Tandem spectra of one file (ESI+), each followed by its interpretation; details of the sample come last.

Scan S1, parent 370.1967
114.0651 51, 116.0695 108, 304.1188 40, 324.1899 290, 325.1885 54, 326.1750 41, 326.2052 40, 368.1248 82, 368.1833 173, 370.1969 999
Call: Neutral losses: CO2 to 326.2052, CH2O2 to 324.1899. Low-mass fragments fit 114.0651 C4H8N3O+. Retention time: 109 s.

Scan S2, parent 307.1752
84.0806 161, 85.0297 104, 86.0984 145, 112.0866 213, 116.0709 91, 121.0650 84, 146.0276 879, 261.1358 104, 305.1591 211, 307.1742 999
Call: Low-mass fragments fit 116.0709 C5H10NO2+, 85.0297 C4H5O2+, 84.0806 C5H10N+. Retention time: 110 s.

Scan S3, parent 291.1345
84.0804 56 <C5H10N+>, 114.0557 59 <C5H8NO2+>, 132.0860 53, 144.0810 999 <C10H10N+>, 145.0849 123, 160.0605 59 <C6H10NO4+>, 231.0293 71, 239.1710 65, 272.0921 84, 291.1332 460 <C15H19N2O4+ precursor>
Call: C15H19N2O4+; most likely C15H18N2O4 as [M+H]+. No structure assigned. Retention time: 113 s.

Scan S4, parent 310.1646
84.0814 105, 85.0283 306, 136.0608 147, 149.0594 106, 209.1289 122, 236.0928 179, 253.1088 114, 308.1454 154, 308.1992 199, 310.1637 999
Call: Composition C16H24NO5+; not identified further. A better scan would help confirm this. Retention time: 115 s.

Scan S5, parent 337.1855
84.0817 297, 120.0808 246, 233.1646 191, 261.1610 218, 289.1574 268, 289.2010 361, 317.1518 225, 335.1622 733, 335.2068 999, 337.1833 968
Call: Low-mass fragments fit 120.0808 C8H10N+, 84.0817 C5H10N+. Retention time: 116 s.

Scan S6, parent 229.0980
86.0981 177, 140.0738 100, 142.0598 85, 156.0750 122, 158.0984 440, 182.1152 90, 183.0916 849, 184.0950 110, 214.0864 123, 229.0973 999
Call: C13H13N2O2+; most likely C13H12N2O2 as [M+H]+. No structure assigned. Retention time: 117 s.

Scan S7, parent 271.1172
107.0541 106, 112.1139 178, 137.0607 999 <C8H9O2+>, 138.0650 146, 144.0815 99, 165.0907 135 <C10H13O2+>, 179.0693 327 <C10H11O3+ (loss of C3H8O3)>, 191.0684 300, 197.0774 212, 226.1816 103
Call: Tentative composition C13H19O6+. Retention time: 128 s.

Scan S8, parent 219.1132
84.0819 114 <C5H10N+>, 115.0582 109, 132.0763 133, 159.1187 221, 160.0765 713 <C10H10NO+ (loss of C2H5NO)>, 170.0624 102, 175.0669 172, 202.0855 999 <C12H12NO2+ (loss of NH3)>, 203.0865 301, 219.1117 228 <C12H15N2O2+ precursor>
Call: C12H15N2O2+; most likely C12H14N2O2 as [M+H]+. No structure assigned. Retention time: 128 s.

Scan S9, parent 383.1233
116.0692 220, 120.0809 159 <C8H10N+>, 136.0749 179 <C8H10NO+>, 146.0608 878 <C9H8NO+>, 156.0780 186, 174.0564 289 <C10H8NO2+>, 192.0648 999 <C10H10NO3+>, 381.1494 222, 381.1874 345, 381.2169 294
Call: [2M+H]+ of C10H9NO3; best candidate, uncertain: (2-oxo-2,3-dihydro-1H-indol-3-yl)acetic acid, O=C(O)CC1C(O)=Nc2ccccc21. Another ion of the same compound would help confirm this. Retention time: 128 s.

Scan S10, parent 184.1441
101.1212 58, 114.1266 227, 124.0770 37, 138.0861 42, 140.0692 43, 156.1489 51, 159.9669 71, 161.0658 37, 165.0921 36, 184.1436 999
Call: Neutral losses: CO to 156.1489. Low-mass fragments fit 156.1489 C8H18N3+, 124.0770 C7H10NO+. Retention time: 130 s.

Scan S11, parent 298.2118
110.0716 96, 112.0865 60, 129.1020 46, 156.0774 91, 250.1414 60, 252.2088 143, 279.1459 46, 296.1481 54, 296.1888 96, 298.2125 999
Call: Tentative composition C15H28N3O3+. A better scan would help confirm this. Retention time: 131 s.

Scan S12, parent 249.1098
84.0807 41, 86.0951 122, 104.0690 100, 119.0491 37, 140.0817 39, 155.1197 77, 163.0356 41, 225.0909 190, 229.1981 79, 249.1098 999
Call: Low-mass fragments fit 84.0807 C5H10N+. Retention time: 132 s.

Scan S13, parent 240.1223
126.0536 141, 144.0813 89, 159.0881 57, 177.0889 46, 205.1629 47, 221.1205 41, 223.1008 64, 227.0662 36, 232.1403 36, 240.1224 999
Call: Tentative composition C12H18NO4+. A better scan would help confirm this. Retention time: 134 s.

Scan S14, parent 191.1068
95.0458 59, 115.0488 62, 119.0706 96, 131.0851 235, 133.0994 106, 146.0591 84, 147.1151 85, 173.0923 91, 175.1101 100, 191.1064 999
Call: Composition C12H15O2+; not identified further. Possibly formed in the source. Retention time: 135 s.

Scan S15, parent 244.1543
85.0651 181 <C5H9O+>, 131.0851 127 <C10H11+>, 149.0970 192 <C10H13O+ (loss of C2H9NO3)>, 163.1125 147 <C11H15O+ (loss of CH7NO3)>, 167.1077 117 <C10H15O2+ (loss of C2H7NO2)>, 191.1070 225 <C12H15O2+ (loss of 2 H2O + NH3)>, 208.0952 139, 209.1166 633 <C12H17O3+ (loss of H2O + NH3)>, 227.1262 999, 228.1307 154
Call: Composition C12H22NO4+; not identified further. Retention time: 135 s.

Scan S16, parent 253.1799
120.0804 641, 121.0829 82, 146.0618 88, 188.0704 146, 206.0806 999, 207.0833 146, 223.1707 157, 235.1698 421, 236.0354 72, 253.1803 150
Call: Neutral losses: H2O to 235.1698, CH2O to 223.1707. Retention time: 137 s.

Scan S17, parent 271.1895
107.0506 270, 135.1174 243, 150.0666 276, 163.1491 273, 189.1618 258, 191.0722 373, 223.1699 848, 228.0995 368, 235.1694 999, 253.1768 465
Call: Neutral losses: 2 H2O to 235.1694. Low-mass fragments fit 163.1491 C12H19+, 135.1174 C10H15+. Retention time: 137 s.

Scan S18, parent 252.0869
120.0807 653 <C8H10N+>, 146.0600 184 <C9H8NO+>, 166.0863 143 <C9H12NO2+ (loss of C3H2O3)>, 188.0659 211, 206.0827 999 <C11H12NO3+ (loss of CH2O2)>, 207.0845 254, 233.1478 145, 235.0783 130, 235.1697 267, 252.0879 371 <C12H14NO5+ precursor>
Call: C12H14NO5+; most likely C12H13NO5 as [M+H]+. No structure assigned. Retention time: 137 s.
Candidates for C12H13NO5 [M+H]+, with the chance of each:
n-carboxyacetyl-d-phenylalanine, O=C(O)CC(=O)NC(Cc1ccccc1)C(=O)O 20%
other 80%

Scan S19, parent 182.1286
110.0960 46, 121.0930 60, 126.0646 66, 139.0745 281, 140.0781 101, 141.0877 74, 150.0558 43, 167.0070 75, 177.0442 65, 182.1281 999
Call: Tentative composition C9H16N3O+. The call may need more than this one scan. Retention time: 138 s.

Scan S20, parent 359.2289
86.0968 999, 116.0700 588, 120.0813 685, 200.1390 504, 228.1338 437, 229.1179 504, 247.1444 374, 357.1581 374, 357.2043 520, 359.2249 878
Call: Tentative formulas, best first: C16H31N4O5+ (74% of fragment height). Top candidate: [M+H]+ of C16H30N4O5. Under C16H31N4O5+: main product ions: 247.1444 C14H19N2O2+, 229.1179 C10H17N2O4+, 228.1338 C10H18N3O3+, 200.1390 C9H18N3O2+, 120.0813 C8H10N+, 116.0700 C5H10NO2+, 86.0968 C5H12N+. Retention time: 138 s.

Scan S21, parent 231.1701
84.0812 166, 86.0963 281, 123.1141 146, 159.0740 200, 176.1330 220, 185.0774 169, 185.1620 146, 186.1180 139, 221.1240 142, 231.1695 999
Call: Tentative composition C11H23N2O3+. Retention time: 140 s.

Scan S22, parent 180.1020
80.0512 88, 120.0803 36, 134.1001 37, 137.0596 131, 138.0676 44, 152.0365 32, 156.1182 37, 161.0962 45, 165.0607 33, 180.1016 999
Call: C10H14NO2+; most likely C10H13NO2 as [M+H]+. No structure assigned. Retention time: 140 s.

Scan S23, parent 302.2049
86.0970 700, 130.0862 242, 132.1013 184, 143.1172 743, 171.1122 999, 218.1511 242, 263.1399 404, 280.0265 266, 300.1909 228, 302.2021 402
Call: Low-mass fragments fit 86.0970 C5H12N+. Retention time: 140 s.

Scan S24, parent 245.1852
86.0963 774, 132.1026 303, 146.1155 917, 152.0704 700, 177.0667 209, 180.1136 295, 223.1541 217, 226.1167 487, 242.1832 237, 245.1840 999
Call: Low-mass fragments fit 86.0963 C5H12N+. Retention time: 142 s.

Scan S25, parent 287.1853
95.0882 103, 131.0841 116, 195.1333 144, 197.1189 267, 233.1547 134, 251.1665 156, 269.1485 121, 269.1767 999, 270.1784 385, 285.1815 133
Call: Neutral losses: 3 H2O to 233.1547. Retention time: 143 s.

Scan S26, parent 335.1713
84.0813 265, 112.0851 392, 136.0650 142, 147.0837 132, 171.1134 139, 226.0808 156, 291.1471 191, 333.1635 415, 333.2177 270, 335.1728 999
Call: Low-mass fragments fit 84.0813 C5H10N+. Retention time: 145 s.

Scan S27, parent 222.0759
86.0930 31, 116.0486 32, 144.0449 40 <C9H6NO+ (loss of C2H6O3)>, 148.0374 49, 162.0186 31, 162.0551 999 <C9H8NO2+ (loss of C2H4O2)>, 163.0578 119, 190.0511 365 <C10H8NO3+ (loss of CH4O)>, 191.0499 53, 222.0762 478 <C11H12NO4+ precursor>
Call: C11H12NO4+; most likely C11H11NO4 as [M+H]+. No structure assigned. A better scan would help confirm this. Retention time: 146 s.

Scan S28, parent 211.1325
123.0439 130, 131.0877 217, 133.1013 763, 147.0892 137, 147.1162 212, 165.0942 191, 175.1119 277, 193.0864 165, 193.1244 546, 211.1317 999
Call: Composition C12H19O3+; not identified further. Retention time: 146 s.

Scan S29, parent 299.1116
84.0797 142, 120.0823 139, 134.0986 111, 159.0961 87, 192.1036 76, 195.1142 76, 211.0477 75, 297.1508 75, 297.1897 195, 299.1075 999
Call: Low-mass fragments fit 120.0823 C8H10N+, 84.0797 C5H10N+. Retention time: 149 s.

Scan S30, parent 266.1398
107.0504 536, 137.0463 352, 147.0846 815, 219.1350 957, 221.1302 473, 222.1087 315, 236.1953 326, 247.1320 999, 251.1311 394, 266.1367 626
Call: Tentative composition C14H20NO4+. The call may need more than this one scan. Retention time: 150 s.

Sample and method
Organism or sample type: Mus musculus
Instrument: maXis
Material: cecum
Treatment: saline, Streptococcus
Title: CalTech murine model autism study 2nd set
